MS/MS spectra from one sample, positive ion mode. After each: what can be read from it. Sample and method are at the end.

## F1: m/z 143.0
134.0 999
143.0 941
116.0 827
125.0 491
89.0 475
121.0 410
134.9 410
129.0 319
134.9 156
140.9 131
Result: Reads as inorganic or metal-containing ion. Confidence 0.65. Retention time: 4.7 min.

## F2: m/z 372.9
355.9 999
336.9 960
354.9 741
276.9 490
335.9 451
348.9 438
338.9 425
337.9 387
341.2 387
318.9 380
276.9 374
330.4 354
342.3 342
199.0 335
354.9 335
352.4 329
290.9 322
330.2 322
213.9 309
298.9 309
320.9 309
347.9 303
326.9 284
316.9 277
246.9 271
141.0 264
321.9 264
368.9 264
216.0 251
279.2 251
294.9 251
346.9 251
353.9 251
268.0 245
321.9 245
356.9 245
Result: Reads as inorganic or metal-containing ion. Confidence 0.65. Retention time: 4.7 min.

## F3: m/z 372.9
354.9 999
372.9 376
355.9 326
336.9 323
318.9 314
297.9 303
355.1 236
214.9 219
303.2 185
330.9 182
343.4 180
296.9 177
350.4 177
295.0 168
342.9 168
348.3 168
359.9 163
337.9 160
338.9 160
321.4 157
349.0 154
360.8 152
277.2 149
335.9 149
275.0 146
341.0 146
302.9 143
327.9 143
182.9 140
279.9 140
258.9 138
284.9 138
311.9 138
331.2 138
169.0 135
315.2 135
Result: Reads as inorganic or metal-containing ion. Confidence 0.65. Retention time: 4.7 min.

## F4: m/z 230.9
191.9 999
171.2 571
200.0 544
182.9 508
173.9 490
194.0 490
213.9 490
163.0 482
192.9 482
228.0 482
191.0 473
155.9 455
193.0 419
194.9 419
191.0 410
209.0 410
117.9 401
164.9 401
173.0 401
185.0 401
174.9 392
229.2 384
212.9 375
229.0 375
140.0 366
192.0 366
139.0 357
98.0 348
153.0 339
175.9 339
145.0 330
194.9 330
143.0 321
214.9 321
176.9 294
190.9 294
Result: Reads as inorganic or metal-containing ion. Confidence 0.65. Retention time: 4.8 min.

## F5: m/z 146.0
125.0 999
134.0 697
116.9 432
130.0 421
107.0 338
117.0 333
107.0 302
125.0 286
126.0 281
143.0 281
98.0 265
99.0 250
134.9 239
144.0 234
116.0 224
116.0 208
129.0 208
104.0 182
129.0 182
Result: Reads as inorganic or metal-containing ion. Confidence 0.65. Retention time: 4.8 min.

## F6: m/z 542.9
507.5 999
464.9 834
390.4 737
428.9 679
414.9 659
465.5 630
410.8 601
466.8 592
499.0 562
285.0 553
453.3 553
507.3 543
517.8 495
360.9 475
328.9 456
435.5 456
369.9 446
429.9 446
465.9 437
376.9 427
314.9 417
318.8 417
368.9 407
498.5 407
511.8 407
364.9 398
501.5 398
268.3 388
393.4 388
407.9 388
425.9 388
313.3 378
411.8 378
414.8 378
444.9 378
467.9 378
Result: Reads as inorganic or metal-containing ion. Confidence 0.65. Retention time: 4.9 min.

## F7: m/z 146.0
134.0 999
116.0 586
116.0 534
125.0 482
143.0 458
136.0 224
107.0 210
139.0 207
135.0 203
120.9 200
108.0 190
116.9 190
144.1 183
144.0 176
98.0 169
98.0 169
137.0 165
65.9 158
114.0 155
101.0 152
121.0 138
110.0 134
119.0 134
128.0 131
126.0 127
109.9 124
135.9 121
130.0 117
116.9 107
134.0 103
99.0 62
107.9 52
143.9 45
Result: Reads as inorganic or metal-containing ion. Confidence 0.65. Retention time: 4.9 min.

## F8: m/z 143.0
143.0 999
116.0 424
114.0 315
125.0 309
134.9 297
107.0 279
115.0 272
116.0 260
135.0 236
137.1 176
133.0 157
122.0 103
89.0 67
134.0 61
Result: Reads as inorganic or metal-containing ion. Confidence 0.65. Retention time: 5.2 min.

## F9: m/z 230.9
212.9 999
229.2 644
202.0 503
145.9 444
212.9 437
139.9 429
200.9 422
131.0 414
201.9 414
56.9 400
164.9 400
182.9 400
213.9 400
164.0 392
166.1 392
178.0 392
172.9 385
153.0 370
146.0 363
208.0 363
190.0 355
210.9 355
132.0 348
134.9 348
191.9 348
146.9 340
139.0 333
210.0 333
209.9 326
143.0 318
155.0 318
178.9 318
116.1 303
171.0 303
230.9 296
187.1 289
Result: Reads as inorganic or metal-containing ion. Confidence 0.65. Retention time: 5.4 min.

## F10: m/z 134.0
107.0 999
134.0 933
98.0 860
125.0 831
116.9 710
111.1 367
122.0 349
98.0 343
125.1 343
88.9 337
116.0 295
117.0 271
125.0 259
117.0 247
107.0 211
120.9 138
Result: Reads as inorganic or metal-containing ion. Confidence 0.80. Retention time: 5.7 min.

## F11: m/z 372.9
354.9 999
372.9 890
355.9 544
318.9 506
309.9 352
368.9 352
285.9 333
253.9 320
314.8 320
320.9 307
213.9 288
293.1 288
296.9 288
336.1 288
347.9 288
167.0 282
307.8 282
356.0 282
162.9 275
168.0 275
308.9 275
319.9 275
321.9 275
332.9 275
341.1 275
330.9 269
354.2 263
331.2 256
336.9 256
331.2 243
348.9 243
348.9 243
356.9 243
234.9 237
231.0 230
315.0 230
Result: Reads as inorganic or metal-containing ion. Confidence 0.65. Retention time: 6.0 min.

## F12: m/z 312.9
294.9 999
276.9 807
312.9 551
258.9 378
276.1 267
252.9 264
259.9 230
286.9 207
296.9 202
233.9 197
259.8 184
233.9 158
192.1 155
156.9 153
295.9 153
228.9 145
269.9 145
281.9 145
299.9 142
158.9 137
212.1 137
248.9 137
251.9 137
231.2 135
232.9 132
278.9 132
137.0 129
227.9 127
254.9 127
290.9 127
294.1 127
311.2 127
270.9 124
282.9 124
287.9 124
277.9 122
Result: Reads as inorganic or metal-containing ion. Confidence 0.65. Retention time: 6.0 min.

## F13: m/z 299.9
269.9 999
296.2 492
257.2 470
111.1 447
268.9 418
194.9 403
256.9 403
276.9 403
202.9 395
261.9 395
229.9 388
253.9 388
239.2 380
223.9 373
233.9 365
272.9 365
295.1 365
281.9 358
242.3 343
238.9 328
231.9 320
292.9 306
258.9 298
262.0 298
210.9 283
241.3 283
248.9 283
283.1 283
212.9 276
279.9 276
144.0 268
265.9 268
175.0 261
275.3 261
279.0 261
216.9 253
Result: Reads as inorganic or metal-containing ion. Confidence 0.65. Retention time: 6.1 min.

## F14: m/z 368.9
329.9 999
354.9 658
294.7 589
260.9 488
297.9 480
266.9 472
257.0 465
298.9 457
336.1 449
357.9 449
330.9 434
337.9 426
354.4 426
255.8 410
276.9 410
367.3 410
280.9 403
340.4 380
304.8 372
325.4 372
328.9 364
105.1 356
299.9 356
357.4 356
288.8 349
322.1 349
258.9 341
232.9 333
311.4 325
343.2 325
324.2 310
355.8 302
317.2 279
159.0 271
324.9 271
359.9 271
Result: Reads as inorganic or metal-containing ion. Confidence 0.65. Retention time: 6.3 min.

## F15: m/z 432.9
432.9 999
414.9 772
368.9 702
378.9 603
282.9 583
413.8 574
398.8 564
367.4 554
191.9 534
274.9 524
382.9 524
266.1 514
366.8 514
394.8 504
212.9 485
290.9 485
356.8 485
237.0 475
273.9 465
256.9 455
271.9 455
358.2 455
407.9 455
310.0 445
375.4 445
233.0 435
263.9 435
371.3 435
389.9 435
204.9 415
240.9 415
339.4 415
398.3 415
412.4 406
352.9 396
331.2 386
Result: Reads as inorganic or metal-containing ion. Confidence 0.65. Retention time: 6.4 min.

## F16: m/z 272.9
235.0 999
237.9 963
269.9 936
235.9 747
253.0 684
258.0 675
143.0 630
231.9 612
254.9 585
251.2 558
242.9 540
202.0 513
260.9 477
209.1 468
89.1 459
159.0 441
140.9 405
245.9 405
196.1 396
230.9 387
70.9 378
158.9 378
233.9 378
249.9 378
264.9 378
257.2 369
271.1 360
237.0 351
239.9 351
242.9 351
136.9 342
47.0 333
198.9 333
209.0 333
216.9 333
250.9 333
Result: Reads as inorganic or metal-containing ion. Confidence 0.65. Retention time: 6.4 min.

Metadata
MS platform: maXis
Dose: 2 mg per 100 uL
Run type: medium control
Material: plant feed
Dataset: Autism MIA mouse model 20140808
Tags: proteomics
MassIVE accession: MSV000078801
